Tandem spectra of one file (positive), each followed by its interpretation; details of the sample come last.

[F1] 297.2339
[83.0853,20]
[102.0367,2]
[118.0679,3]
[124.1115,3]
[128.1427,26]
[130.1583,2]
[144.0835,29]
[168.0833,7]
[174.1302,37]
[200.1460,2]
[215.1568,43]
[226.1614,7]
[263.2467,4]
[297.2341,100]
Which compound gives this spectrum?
By mass alone: 128.1427 C8H18N+, 124.1115 C8H14N+, 83.0853 C6H11+. Candidate ion formulas, none certain: C17H33N2S+, score 0.37. Observed at 9.4 min.

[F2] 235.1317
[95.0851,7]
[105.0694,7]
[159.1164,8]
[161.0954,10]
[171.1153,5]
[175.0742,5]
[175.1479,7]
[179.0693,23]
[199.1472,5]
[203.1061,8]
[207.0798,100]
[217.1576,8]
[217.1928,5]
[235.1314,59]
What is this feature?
Composition C14H19O3+; not identified further. Observed at 9.4 min.

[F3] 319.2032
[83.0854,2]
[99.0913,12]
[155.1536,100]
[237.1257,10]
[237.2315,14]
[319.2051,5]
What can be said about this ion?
By mass alone: 155.1536 C9H19N2+, 99.0913 C5H11N2+. Candidate ion formulas, none certain: C15H31N2O3S+, score 0.47. Observed at 9.4 min.

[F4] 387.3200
[97.0757,3]
[115.0861,100] "C5H11N2O+"
[116.0700,10] "C5H10NO2+"
[133.0964,2]
[333.2876,3]
[351.2995,10] "C21H39N2O2+ (2 H2O lost)"
[369.3097,11] "C21H41N2O3+ (H2O lost)"
[370.2929,2]
[387.3196,7] "precursor"
Which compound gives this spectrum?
[M+H]+ of C21H42N2O4; a weak lead is 3-hydroxyhexadecanoyl ornithine, CCCCCCCCCCCCCC(O)CC(=O)NC(CCCN)C(=O)O or something close to it. Likely class: Carboxylic acids and derivatives. Estimated probability 0.55. Observed at 9.5 min.
Candidates for C21H42N2O4 [M+H]+, with the chance of each: 3-hydroxyhexadecanoyl ornithine, CCCCCCCCCCCCCC(O)CC(=O)NC(CCCN)C(=O)O: 0.55 | other: 0.45

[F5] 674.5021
[99.0801,4] "C6H11O+"
[101.0958,3]
[115.0747,13] "C6H11O2+"
[117.0905,100] "C6H13O2+"
[175.1321,40] "C9H19O3+"
[233.1734,10] "C12H25O4+"
[291.2169,2]
[321.2076,2]
[494.9051,2]
[542.6871,2]
[616.4135,2]
Identity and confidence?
[M+NH4]+ of C33H68O12, probably PPG (11), CC(O)COC(C)COC(C)COC(C)COC(C)COC(C)COC(C)COC(C)COC(C)COC(C)COC(C)CO. Likely class: Organooxygen compounds. Estimated probability 0.71. Observed at 9.5 min.
Candidates for C33H68O12 [M+NH4]+, with the chance of each: PPG (11), CC(O)COC(C)COC(C)COC(C)COC(C)COC(C)COC(C)COC(C)COC(C)COC(C)COC(C)CO: 0.71 | other: 0.29

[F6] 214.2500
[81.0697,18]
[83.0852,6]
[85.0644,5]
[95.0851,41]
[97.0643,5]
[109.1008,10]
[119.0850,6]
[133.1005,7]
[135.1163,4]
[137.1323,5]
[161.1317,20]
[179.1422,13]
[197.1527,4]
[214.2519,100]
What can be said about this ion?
Not annotated. Observed at 9.5 min.

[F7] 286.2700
[86.0597,5] "C4H8NO+"
[100.0752,14] "C5H10NO+"
[175.1473,2]
[228.1950,3]
[268.2621,100] "C17H34NO+ (H2O lost)"
[269.1521,4]
[286.2733,27] "precursor"
What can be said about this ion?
Likely formula C17H35NO2 ([M+H]+, ion C17H36NO2+). Estimated probability 0.73. Observed at 9.5 min.

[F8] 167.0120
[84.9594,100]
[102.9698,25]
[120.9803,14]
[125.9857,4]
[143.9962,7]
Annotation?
Likely inorganic or metal-containing ion. Estimated probability 0.80. Observed at 9.6 min.

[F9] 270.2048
[81.0699,11] "C6H9+"
[83.0855,18] "C6H11+"
[88.0754,84] "C4H10NO+"
[93.0698,8] "C7H9+"
[95.0853,21] "C7H11+"
[107.0855,19] "C8H11+"
[109.1007,100] "C8H13+"
[121.1007,10] "C9H13+"
[135.1158,8] "C10H15+"
[163.1476,42] "C12H19+"
[173.1314,13] "C13H17+ (C2H11NO3 lost)"
[181.1584,27] "C12H21O+ (C3H7NO2 lost)"
[238.1803,27]
[259.1887,62]
What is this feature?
Best ion formula, uncertain: C15H28NO3+. Estimated probability 0.81. Observed at 9.6 min.

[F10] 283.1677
[81.0696,4]
[95.0851,4] "C7H11+"
[109.1007,9] "C8H13+"
[115.0536,2]
[117.0693,12] "C9H9+"
[121.1003,2]
[122.0719,3]
[133.1004,2]
[137.0954,67] "C9H13O+"
[145.0641,100] "C10H9O+"
[183.1008,8]
[215.1793,2]
[251.1992,6]
[283.1675,22] "precursor"
Best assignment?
Likely formula C19H22O2 ([M+H]+, ion C19H23O2+). Estimated probability 0.90. Observed at 9.6 min.

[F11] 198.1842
[86.0598,13] "C4H8NO+"
[91.0538,16] "C7H7+"
[115.9631,1]
[164.1123,1]
[198.1843,100] "precursor"
What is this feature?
A weak lead: FA 11:1 amide of methylamine, C12H23NO, [M+H]+. Estimated probability 0.52. Observed at 9.7 min.

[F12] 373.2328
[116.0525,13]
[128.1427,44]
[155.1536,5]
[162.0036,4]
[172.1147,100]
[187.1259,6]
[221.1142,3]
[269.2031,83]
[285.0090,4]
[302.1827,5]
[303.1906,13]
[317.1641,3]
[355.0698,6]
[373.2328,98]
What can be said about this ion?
Best ion formula, uncertain: C21H34NaO4+. Another ion of the same compound would help confirm this. Some main peaks are unassigned, so the spectrum may be mixed. Observed at 9.7 min.

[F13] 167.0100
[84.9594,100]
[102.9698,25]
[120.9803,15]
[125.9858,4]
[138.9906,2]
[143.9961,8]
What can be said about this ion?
Likely calcium adduct ion: CaC3H8N2O2Na+. Estimated probability 0.86. Observed at 9.7 min.

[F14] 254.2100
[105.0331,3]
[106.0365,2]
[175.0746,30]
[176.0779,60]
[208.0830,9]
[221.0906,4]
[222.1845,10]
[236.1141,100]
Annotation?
Composition C15H28NO2+; not identified further. This scan alone may not settle the call. Some main peaks are unassigned, so the spectrum may be mixed. Observed at 9.8 min.

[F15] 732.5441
[99.0798,3]
[101.0956,4]
[115.0748,16] "C6H11O2+"
[117.0906,100] "C6H13O2+"
[175.1323,44] "C9H19O3+"
[233.1743,10] "C12H25O4+"
[278.7456,2]
[434.6889,2]
[602.1235,2]
Annotation?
[M+NH4]+ of C36H74O13, probably PPG (12), CC(O)COC(C)COC(C)COC(C)COC(C)COC(C)COC(C)COC(C)COC(C)COC(C)COC(C)COC(C)CO. Likely class: Organooxygen compounds. Estimated probability 0.89. Observed at 9.8 min.
Candidates for C36H74O13 [M+NH4]+, with the chance of each: PPG (12), CC(O)COC(C)COC(C)COC(C)COC(C)COC(C)COC(C)COC(C)COC(C)COC(C)COC(C)COC(C)CO: 0.89 | other: 0.11

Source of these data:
Source given for the study: environmental samples
Acquired on: Q Exactive
Study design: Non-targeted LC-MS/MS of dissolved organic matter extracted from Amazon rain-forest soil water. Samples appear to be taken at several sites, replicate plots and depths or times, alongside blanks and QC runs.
Extract: solid phase extraction (PPL), methanol
Material: soil dissolved organic matter
Method: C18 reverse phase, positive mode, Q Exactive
Setting: Amazon rain-forest soil
Data set: Soil DOM
MassIVE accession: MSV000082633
